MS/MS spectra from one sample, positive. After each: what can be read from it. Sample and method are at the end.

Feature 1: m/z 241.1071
121.028  2
135.043  3
135.080  1
139.038  14 "C7H7O3+"
152.046  4
153.053  8 "C8H9O3+ (C4H8O2 lost)"
163.075  13 "C10H11O2+ (C2H6O3 lost)"
164.079  1
177.090  2
181.085  100 "C10H13O3+ (C2H4O2 lost)"
182.088  13
183.090  1
Assignment: Tentatively CMPF, CCCc1oc(CCC(=O)O)c(C(=O)O)c1C (C12H16O5, [M+H]+). Likely class: Fatty Acyls. tR 277 s.
Possible structures for C12H16O5 [M+H]+ (probability): 0.68 CMPF, CCCc1oc(CCC(=O)O)c(C(=O)O)c1C | 0.04 3-methyl-5-carboxypropyl-2-furanpropanoic acid, Cc1cc(CCCC(=O)O)oc1CCC(=O)O | 0.28 not listed

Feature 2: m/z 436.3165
81.069  6 "C6H9+"
119.086  7 "C9H11+"
121.101  8 "C9H13+"
145.016  5
153.055  11 "C8H9O3+"
184.073  28 "C12H10NO+"
195.098  5
309.279  100 "C20H37O2+"
310.282  19
Assignment: Best ion formula, uncertain: C24H42N3O4+. tR 527 s.
Possible structures for C24H41N3O4 [M+H]+ (probability): 0.16 CCCCCCCCC=CCCCCCCCC(=O)OCCn1cc([N+](=O)[O-])nc1C (in silico) | 0.84 not listed

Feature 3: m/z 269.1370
91.050  3
93.068  3
119.082  4
121.027  3
135.043  7 "C8H7O2+"
139.040  11 "C7H7O3+"
153.052  23 "C8H9O3+"
154.061  4
205.125  3
209.116  100 "C12H17O3+ (C2H4O2 lost)"
209.983  3
210.120  17
Assignment: Tentatively CCCCCc1oc(CCC(=O)O)c(C(=O)O)c1C (C14H20O5, [M+H]+). tR 284 s.
Possible structures for C14H20O5 [M+H]+ (probability): 0.61 CCCCCc1oc(CCC(=O)O)c(C(=O)O)c1C | 0.39 not listed

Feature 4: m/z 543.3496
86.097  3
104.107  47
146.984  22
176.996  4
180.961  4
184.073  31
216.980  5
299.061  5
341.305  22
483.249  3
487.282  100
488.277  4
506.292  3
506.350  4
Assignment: Mass differences fit C4H8 to 487.282. Small ions: 104.107 C5H14NO+. Possible markers: 104.107 (choline). Formula: undetermined. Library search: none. tR 437 s.

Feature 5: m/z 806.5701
146.981  43
184.073  100
465.240  3
601.520  7 "C39H69O4+"
603.536  10 "C39H71O4+"
623.502  18
624.506  7
625.517  22
626.522  6
747.496  11 "C43H72O8P+ (C3H9N lost)"
748.499  5
749.511  17 "C43H74O8P+ (C3H7N lost)"
750.514  5
806.569  12 "C46H81NO8P+ (precursor)"
Assignment: Ion C46H81NO8P+, likely [M+H]+ of C46H80NO8P; structure open. This scan alone may not settle the call. tR 475 s.

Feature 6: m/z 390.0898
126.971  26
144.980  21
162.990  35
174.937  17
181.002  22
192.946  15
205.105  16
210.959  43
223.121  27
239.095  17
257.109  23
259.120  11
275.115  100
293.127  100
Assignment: Reads as metal adduct ion. tR 267 s.

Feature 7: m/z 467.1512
153.053  3
165.127  5 "C11H17O+"
209.112  16 "C10H18NaO3+"
210.120  9
225.150  4
255.124  5 "C13H19O5+"
273.103  3
281.104  5
291.119  100 "C14H20NaO5+"
292.122  16
299.113  13 "C14H19O7+"
335.107  3
343.105  4
465.176  3
Assignment: Ion C20H28NaO11+, likely [M+Na]+ of C20H28O11; structure open. tR 282 s.

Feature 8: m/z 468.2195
86.092  17
107.087  8
162.990  9
168.135  20
174.930  7
180.079  9 "C13H10N+"
190.058  11
207.090  34
208.095  20 "C11H14NO3+"
235.096  7 "C13H15O4+"
260.167  13
290.179  9
292.190  100 "C17H26NO3+"
293.193  17
Assignment: Best ion formula, uncertain: C23H34NO9+. This scan alone may not settle the call. tR 244 s.
Possible structures for C23H33NO9 [M+H]+ (probability): 0.11 COc1cc(CCCCC(=O)N2CCCCC2)ccc1OC1OC(C(=O)O)C(O)C(O)C1O (in silico) | 0.89 not listed

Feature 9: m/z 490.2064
112.075  21 "C6H10NO+"
131.047  9 "C9H7O+"
138.093  5
141.067  6
142.071  5
161.060  7 "C10H9O2+"
169.064  33 "C12H9O+"
197.061  17 "C13H9O2+"
201.087  20
202.093  8
229.086  100 "C14H13O3+"
230.089  12
314.176  21 "C19H24NO3+"
316.186  6
Assignment: Ion C25H32NO9+, likely [M+H]+ of C25H31NO9; structure open. This scan alone may not settle the call. tR 264 s.
Possible structures for C25H31NO9 [M+H]+ (probability): 0.12 COc1cc(C=CC=CC=CC(=O)N2CCCCC2)ccc1OC1OC(C(=O)O)C(O)C(O)C1O (in silico) | 0.88 not listed

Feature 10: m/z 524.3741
86.093  4
104.106  14 "C5H14NO+"
163.016  4
184.074  100
185.078  6
208.992  6
241.018  12
337.205  10
339.224  6
341.301  5 "C21H41O3+"
407.216  4
478.336  10
479.335  5
524.377  7
Assignment: Best ion formula, uncertain: C26H55NO7P+. Likely class: Glycerophospholipids. tR 460 s.

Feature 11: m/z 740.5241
145.097  3
146.984  3
184.039  6 "C11H6NO2+"
184.073  100
185.071  3
281.057  3
282.274  3
299.056  6
313.275  16
314.274  5
415.034  3
599.511  21 "C36H72O4P+"
600.507  3
601.516  3
Assignment: Best ion formula, uncertain: C41H75NO8P+. Likely class: Glycerophospholipids. This scan alone may not settle the call. tR 586 s.

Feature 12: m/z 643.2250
89.057  13
103.038  10 "C4H7O3+"
131.066  5
133.083  39
177.110  29
178.117  6
181.061  3
196.085  4
210.115  4
221.134  4
235.115  4 "C10H19O6+"
333.107  100
334.109  23
335.113  4
Assignment: [2M+Na]+ of C19H18O4, probably S,R-Warfarin alcohol, CC(O)CC(c1ccccc1)c1c(O)c2ccccc2oc1=O. This ion alone may not settle the call. tR 304 s.

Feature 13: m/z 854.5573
104.105  51 "C5H14NO+"
146.981  15 "C2H5NaO4P+"
184.069  8
338.269  4 "C20H36NO3+"
439.236  4
483.250  100
484.258  23
485.265  7
502.343  6
504.343  5
542.325  89
543.326  28
544.331  6
575.499  4
Assignment: A weak lead: PC 40:7, C48H82NO8P, [M+Na]+. This ion alone may not settle the call. tR 384 s.

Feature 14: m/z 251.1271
98.972  3
104.108  3
121.029  13 "C7H5O2+"
135.042  37 "C8H7O2+"
136.048  6
139.037  49 "C7H7O3+"
149.057  7 "C9H9O2+"
153.052  52 "C8H9O3+ (C6H10O lost)"
154.056  20
191.110  4
209.116  100 "C12H17O3+ (C2H2O lost)"
210.120  13
211.038  3
223.137  4
Assignment: Ion C14H19O4+, likely [M+H]+ of C14H18O4; structure open. tR 283 s.

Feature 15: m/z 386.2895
81.072  7
95.085  56 "C7H11+"
97.101  6 "C7H13+"
109.099  66 "C8H13+"
110.104  7
123.115  21 "C9H15+"
144.100  28 "C7H14NO2+"
157.101  5 "C12H13+"
162.106  6
165.164  37 "C12H21+"
183.174  41 "C12H23O+"
229.105  15 "C11H17O5+"
245.099  5
386.292  100 "C21H40NO5+ (precursor)"
Assignment: Ion C21H40NO5+, likely [M+H]+ of C21H39NO5; structure open. tR 319 s.

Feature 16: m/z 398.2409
107.051  7
133.099  2
147.116  3 "C11H15+"
149.060  5 "C9H9O2+"
163.114  3
219.173  5
250.787  3
267.122  7
268.125  4
319.198  7
320.195  2
337.167  2
337.204  11
398.240  100 "C21H33N3NaO3+ (precursor)"
Assignment: Ion formula C21H33N3NaO3+; adduct and structure open. This ion alone may not settle the call. tR 330 s.

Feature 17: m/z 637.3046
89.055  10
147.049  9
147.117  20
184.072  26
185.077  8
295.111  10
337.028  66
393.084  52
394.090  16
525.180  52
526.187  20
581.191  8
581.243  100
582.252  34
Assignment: Mass differences fit C4H8 to 581.243. Formula: undetermined. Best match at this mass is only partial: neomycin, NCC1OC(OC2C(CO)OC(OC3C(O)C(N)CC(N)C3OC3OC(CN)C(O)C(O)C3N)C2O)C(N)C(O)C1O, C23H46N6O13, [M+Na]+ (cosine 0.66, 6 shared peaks). tR 485 s.

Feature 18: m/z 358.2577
85.030  7 "C4H5O2+"
93.071  7 "C7H9+"
95.085  100 "C7H11+"
96.086  8
137.132  92 "C10H17+"
144.076  5
144.101  29 "C7H14NO2+"
145.054  9
155.142  34 "C10H19O+"
225.104  5
257.063  8
275.073  12
299.183  17 "C16H27O5+ (C3H9N lost)"
358.258  68 "C19H36NO5+ (precursor)"
Assignment: Ion C19H36NO5+, likely [M+H]+ of C19H35NO5; structure open. tR 274 s.

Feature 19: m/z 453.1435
153.070  3
178.078  8
180.080  21
181.085  4
190.064  19 "C14H8N+"
191.070  6
192.068  6
201.042  5
205.072  3
206.083  12
207.091  100
208.092  12
219.051  4
235.098  15
Assignment: Ion formula C22H22ClN6O3+; adduct and structure open. This scan alone may not settle the call. tR 249 s.

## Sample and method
Sample origin: Homo sapiens
Mass spectrometer: maXis
Study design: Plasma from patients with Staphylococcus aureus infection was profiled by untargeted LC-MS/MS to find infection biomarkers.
Material: plasma
Project: S aureus infection biomarkers
